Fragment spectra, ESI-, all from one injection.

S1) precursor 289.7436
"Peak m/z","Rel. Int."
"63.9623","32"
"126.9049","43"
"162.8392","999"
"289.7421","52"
Likely inorganic or metal-containing ion. RT 77 s. Energy setting: 57.

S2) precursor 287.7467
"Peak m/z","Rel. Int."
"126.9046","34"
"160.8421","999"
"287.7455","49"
Likely inorganic or metal-containing ion. RT 77 s. Energy setting: 57.

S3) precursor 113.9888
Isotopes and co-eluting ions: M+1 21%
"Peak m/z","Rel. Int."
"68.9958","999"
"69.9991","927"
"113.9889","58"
Tentatively Trifluoroacetic acid, O=C(O)C(F)(F)F (C2HF3O2, [M-H]-). Class: Carboxylic acids and derivatives. The selected precursor is its M+1 isotope peak. RT 78 s. Energy setting: 57.

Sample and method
Source: Homo sapiens
Instrument: Thermo Q Exactive HF hybrid Orbitrap
Study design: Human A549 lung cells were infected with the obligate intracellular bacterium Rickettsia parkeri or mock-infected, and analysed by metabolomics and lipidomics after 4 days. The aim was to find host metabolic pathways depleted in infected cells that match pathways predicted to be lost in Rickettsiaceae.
Material: A549 cells
Time: 4 days
Strain: A549
Treatment: mock infection (DMEM only)
Sample: genotype: Human
Data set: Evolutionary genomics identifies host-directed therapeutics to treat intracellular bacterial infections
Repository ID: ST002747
